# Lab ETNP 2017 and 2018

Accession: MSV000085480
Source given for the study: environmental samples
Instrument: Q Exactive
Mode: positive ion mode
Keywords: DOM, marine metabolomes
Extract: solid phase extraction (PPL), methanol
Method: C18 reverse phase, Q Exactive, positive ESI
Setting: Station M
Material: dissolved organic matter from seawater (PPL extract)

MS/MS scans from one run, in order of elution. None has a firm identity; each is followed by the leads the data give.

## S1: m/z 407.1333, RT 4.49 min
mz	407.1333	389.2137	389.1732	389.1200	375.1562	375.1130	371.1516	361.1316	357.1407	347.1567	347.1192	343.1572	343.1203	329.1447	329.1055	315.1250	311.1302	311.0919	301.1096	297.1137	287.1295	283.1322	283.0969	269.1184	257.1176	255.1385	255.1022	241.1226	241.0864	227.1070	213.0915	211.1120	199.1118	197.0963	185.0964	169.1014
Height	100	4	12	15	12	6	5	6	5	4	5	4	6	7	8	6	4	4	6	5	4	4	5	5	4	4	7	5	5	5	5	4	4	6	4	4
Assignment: Small ions: 169.1014 C13H13+.

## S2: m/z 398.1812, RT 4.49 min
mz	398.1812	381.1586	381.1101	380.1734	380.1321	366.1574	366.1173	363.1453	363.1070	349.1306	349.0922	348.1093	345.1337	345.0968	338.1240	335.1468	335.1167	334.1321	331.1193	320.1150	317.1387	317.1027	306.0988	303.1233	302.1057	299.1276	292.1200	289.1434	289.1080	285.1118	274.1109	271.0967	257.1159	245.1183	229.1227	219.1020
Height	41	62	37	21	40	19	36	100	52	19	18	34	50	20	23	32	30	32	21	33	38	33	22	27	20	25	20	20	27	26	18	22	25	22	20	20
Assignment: Ion formula C19H28NO8+; adduct and structure open. A better scan would help confirm this.

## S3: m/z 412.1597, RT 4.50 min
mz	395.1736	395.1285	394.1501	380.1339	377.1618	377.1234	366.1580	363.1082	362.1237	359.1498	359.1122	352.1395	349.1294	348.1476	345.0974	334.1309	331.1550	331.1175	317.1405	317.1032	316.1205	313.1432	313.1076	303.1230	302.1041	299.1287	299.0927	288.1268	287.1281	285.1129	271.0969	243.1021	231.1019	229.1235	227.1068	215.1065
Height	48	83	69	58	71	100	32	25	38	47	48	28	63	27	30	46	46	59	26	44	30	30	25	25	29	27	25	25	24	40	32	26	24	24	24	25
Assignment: Best ion formula, uncertain: C19H26NO9+. (p = 0.76).
Assigned peaks: 215.1065 = C14H15O2+ | 227.1068 = C15H15O2+ | 229.1235 = C15H17O2+ | 231.1019 = C14H15O3+ | 243.1021 = C15H15O3+ | 271.0969 = C16H15O4+ | 285.1129 = C17H17O4+ | 287.1281 = C17H19O4+ | 299.0927 = C17H15O5+ | 299.1287 = C18H19O4+ | 303.1230 = C17H19O5+ | 313.1076 = C18H17O5+ | 317.1032 = C17H17O6+ | 331.1175 = C18H19O6+ | 345.0974 = C18H17O7+ | 349.1294 = C18H21O7+ | 352.1395 = C17H22NO7+ | 359.1122 = C19H19O7+ | 362.1237 = C18H20NO7+ | 363.1082 = C18H19O8+ | 377.1234 = C19H21O8+ | 380.1339 = C18H22NO8+ | 394.1501 = C19H24NO8+

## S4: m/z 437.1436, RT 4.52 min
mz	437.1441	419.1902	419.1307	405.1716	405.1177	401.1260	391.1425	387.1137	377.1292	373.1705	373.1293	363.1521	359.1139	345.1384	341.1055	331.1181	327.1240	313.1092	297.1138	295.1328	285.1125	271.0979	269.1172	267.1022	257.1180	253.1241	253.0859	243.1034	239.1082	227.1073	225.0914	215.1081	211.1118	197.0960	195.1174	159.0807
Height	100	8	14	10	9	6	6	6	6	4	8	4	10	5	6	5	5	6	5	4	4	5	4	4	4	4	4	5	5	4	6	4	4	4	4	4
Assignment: Best ion formula, uncertain: C19H26NaO10+. This ion alone may not settle the call.

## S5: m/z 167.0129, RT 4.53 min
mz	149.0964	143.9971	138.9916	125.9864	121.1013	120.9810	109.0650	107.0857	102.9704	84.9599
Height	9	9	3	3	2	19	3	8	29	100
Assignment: Likely inorganic or metal-containing ion. (p = 0.80)

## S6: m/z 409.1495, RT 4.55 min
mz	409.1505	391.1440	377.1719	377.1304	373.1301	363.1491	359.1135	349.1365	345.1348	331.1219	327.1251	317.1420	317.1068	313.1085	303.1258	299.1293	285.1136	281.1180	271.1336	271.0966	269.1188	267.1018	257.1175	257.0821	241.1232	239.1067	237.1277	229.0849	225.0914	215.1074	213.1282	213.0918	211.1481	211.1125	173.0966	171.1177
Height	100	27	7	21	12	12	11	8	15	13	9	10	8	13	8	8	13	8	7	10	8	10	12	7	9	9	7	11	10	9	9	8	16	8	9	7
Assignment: Likely formula C20H24O9 ([M+H]+, ion C20H25O9+). (p = 0.89).
Assigned peaks: 171.1177 = C13H15+ | 173.0966 = C12H13O+ | 211.1125 = C15H15O+ | 211.1481 = C16H19+ | 213.0918 = C14H13O2+ | 213.1282 = C15H17O+ | 215.1074 = C14H15O2+ | 225.0914 = C15H13O2+ | 237.1277 = C17H17O+ | 239.1067 = C16H15O2+ | 241.1232 = C16H17O2+ | 257.0821 = C15H13O4+ | 257.1175 = C16H17O3+ | 267.1018 = C17H15O3+ | 271.0966 = C16H15O4+ | 271.1336 = C17H19O3+ | 281.1180 = C18H17O3+ | 313.1085 = C18H17O5+ | 345.1348 = C19H21O6+ | 359.1135 = C19H19O7+ | 409.1505 = C20H25O9+ (precursor)

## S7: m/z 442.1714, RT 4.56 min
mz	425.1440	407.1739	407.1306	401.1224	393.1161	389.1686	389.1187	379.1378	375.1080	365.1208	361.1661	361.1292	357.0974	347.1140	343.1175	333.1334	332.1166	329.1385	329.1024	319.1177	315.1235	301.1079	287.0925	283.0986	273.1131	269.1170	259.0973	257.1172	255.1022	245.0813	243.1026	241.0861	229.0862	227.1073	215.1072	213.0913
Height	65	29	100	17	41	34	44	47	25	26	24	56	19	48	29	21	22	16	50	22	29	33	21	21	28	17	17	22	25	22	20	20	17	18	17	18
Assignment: Ion formula C20H28NO10+; adduct and structure open. (p = 0.98).
Assigned peaks: 213.0913 = C14H13O2+ | 215.1072 = C14H15O2+ | 227.1073 = C15H15O2+ | 229.0862 = C14H13O3+ | 241.0861 = C15H13O3+ | 243.1026 = C15H15O3+ | 245.0813 = C14H13O4+ | 257.1172 = C16H17O3+ | 259.0973 = C15H15O4+ | 269.1170 = C17H17O3+ | 273.1131 = C16H17O4+ | 301.1079 = C17H17O5+ | 315.1235 = C18H19O5+ | 319.1177 = C17H19O6+ | 329.1024 = C18H17O6+ | 329.1385 = C19H21O5+ | 333.1334 = C18H21O6+ | 343.1175 = C19H19O6+ | 347.1140 = C18H19O7+ | 357.0974 = C19H17O7+ | 361.1292 = C19H21O7+ | 375.1080 = C19H19O8+ | 389.1686 = C17H27NO9+• | 425.1440 = C20H25O10+

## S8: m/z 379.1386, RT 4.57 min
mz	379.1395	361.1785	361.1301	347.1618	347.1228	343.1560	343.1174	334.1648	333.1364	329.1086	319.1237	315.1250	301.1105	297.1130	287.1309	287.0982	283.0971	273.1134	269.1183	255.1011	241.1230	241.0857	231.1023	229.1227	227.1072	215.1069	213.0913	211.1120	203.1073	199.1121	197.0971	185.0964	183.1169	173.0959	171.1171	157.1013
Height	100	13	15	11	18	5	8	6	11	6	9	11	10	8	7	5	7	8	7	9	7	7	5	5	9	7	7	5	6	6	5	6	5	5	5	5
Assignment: Best ion formula, uncertain: C19H23O8+. (p = 0.81).
Assigned peaks: 157.1013 = C12H13+ | 171.1171 = C13H15+ | 173.0959 = C12H13O+ | 183.1169 = C14H15+ | 185.0964 = C13H13O+ | 197.0971 = C14H13O+ | 199.1121 = C14H15O+ | 203.1073 = C13H15O2+ | 211.1120 = C15H15O+ | 213.0913 = C14H13O2+ | 215.1069 = C14H15O2+ | 227.1072 = C15H15O2+ | 229.1227 = C15H17O2+ | 231.1023 = C14H15O3+ | 241.0857 = C15H13O3+ | 241.1230 = C16H17O2+ | 255.1011 = C16H15O3+ | 269.1183 = C17H17O3+ | 273.1134 = C16H17O4+ | 283.0971 = C17H15O4+ | 297.1130 = C18H17O4+ | 343.1174 = C19H19O6+ | 379.1395 = C19H23O8+ (precursor)

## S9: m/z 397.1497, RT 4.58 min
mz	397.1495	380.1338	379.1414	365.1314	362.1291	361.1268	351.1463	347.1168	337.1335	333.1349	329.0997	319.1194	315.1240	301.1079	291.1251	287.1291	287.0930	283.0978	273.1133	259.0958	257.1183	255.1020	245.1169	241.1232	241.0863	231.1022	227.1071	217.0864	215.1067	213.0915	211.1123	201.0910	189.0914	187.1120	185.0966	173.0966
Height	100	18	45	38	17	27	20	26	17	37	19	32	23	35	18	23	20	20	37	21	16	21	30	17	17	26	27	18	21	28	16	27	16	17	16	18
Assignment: Likely formula C19H24O9 ([M+H]+, ion C19H25O9+). (p = 0.97).
Assigned peaks: 173.0966 = C12H13O+ | 185.0966 = C13H13O+ | 187.1120 = C13H15O+ | 189.0914 = C12H13O2+ | 201.0910 = C13H13O2+ | 211.1123 = C15H15O+ | 213.0915 = C14H13O2+ | 215.1067 = C14H15O2+ | 217.0864 = C13H13O3+ | 227.1071 = C15H15O2+ | 231.1022 = C14H15O3+ | 241.1232 = C16H17O2+ | 245.1169 = C15H17O3+ | 255.1020 = C16H15O3+ | 257.1183 = C16H17O3+ | 259.0958 = C15H15O4+ | 273.1133 = C16H17O4+ | 283.0978 = C17H15O4+ | 287.1291 = C17H19O4+ | 301.1079 = C17H17O5+ | 315.1240 = C18H19O5+ | 397.1495 = C19H25O9+ (precursor)

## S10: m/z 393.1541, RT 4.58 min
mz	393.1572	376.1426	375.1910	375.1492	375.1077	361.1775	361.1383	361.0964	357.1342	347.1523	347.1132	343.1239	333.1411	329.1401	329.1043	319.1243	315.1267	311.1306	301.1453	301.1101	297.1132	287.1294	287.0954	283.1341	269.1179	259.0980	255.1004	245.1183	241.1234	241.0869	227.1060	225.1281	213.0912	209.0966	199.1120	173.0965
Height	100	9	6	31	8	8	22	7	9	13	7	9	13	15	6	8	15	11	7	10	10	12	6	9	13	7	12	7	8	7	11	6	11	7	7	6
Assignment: Best ion formula, uncertain: C20H25O8+.

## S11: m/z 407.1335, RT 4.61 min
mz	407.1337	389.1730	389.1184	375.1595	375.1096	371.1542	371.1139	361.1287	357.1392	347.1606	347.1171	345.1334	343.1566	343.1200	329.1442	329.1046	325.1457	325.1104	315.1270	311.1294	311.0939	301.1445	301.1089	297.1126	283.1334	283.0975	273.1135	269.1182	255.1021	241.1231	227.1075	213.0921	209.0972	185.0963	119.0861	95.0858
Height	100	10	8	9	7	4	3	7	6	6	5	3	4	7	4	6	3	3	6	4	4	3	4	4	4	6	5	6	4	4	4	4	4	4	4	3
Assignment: Best ion formula, uncertain: C20H23O9+.

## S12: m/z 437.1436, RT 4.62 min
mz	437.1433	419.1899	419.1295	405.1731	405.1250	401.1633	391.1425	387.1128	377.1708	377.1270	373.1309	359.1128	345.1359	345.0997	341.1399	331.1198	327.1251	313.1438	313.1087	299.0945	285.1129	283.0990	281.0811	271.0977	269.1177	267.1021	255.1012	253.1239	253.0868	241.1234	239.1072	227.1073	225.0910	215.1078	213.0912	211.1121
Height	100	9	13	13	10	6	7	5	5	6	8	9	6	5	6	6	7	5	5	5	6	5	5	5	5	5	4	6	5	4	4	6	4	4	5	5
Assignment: Ion formula C21H25O10+; adduct and structure open. May be an in-source fragment.

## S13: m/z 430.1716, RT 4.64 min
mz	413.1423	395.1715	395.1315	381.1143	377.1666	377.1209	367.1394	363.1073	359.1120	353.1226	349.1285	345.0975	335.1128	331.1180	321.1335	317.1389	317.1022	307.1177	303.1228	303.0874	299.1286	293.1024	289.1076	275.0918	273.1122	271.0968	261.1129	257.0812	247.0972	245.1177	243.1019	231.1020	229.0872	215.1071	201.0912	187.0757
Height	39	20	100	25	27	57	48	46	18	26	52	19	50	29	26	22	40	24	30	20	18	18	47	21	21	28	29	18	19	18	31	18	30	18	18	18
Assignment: Likely formula C19H24O10 ([M+NH4]+, ion C19H28NO10+). (p = 0.97).
Assigned peaks: 187.0757 = C12H11O2+ | 201.0912 = C13H13O2+ | 215.1071 = C14H15O2+ | 229.0872 = C14H13O3+ | 231.1020 = C14H15O3+ | 245.1177 = C15H17O3+ | 247.0972 = C14H15O4+ | 261.1129 = C15H17O4+ | 271.0968 = C16H15O4+ | 273.1122 = C16H17O4+ | 289.1076 = C16H17O5+ | 293.1024 = C15H17O6+ | 299.1286 = C18H19O4+ | 303.0874 = C16H15O6+ | 303.1228 = C17H19O5+ | 307.1177 = C16H19O6+ | 317.1022 = C17H17O6+ | 317.1389 = C18H21O5+ | 321.1335 = C17H21O6+ | 331.1180 = C18H19O6+ | 335.1128 = C17H19O7+ | 345.0975 = C18H17O7+ | 349.1285 = C18H21O7+ | 353.1226 = C17H21O8+ | 359.1120 = C19H19O7+ | 363.1073 = C18H19O8+ | 367.1394 = C18H23O8+

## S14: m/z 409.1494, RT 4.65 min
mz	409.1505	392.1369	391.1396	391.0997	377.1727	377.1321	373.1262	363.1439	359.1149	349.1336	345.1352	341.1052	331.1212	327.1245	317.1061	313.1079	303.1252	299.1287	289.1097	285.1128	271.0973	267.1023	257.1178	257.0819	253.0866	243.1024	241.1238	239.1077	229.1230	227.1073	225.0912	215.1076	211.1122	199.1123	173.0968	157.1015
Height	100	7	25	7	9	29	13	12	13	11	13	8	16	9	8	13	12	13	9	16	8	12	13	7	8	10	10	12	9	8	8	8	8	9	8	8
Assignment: Likely formula C20H24O9 ([M+H]+, ion C20H25O9+). (p = 0.89).
Assigned peaks: 157.1015 = C12H13+ | 173.0968 = C12H13O+ | 199.1123 = C14H15O+ | 211.1122 = C15H15O+ | 215.1076 = C14H15O2+ | 225.0912 = C15H13O2+ | 227.1073 = C15H15O2+ | 229.1230 = C15H17O2+ | 239.1077 = C16H15O2+ | 243.1024 = C15H15O3+ | 257.0819 = C15H13O4+ | 257.1178 = C16H17O3+ | 267.1023 = C17H15O3+ | 271.0973 = C16H15O4+ | 285.1128 = C17H17O4+ | 299.1287 = C18H19O4+ | 313.1079 = C18H17O5+ | 363.1439 = C19H23O7+ | 391.1396 = C20H23O8+ | 409.1505 = C20H25O9+ (precursor)

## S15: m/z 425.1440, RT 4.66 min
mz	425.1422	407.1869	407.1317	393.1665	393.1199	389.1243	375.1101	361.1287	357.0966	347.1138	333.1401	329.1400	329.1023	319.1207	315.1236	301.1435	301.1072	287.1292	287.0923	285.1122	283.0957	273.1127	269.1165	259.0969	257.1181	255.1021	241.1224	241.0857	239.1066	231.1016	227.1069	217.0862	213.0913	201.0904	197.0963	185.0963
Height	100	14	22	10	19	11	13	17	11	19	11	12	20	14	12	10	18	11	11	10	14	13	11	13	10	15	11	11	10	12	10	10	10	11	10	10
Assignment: Likely formula C20H24O10 ([M+H]+, ion C20H25O10+). (p = 0.86).
Assigned peaks: 185.0963 = C13H13O+ | 197.0963 = C14H13O+ | 201.0904 = C13H13O2+ | 213.0913 = C14H13O2+ | 217.0862 = C13H13O3+ | 227.1069 = C15H15O2+ | 231.1016 = C14H15O3+ | 239.1066 = C16H15O2+ | 241.0857 = C15H13O3+ | 241.1224 = C16H17O2+ | 255.1021 = C16H15O3+ | 257.1181 = C16H17O3+ | 259.0969 = C15H15O4+ | 273.1127 = C16H17O4+ | 285.1122 = C17H17O4+ | 287.0923 = C16H15O5+ | 287.1292 = C17H19O4+ | 301.1072 = C17H17O5+ | 301.1435 = C18H21O4+ | 315.1236 = C18H19O5+ | 329.1023 = C18H17O6+ | 329.1400 = C19H21O5+ | 347.1138 = C18H19O7+ | 357.0966 = C19H17O7+ | 361.1287 = C19H21O7+ | 389.1243 = C20H21O8+ | 393.1199 = C19H21O9+ | 425.1422 = C20H25O10+ (precursor)
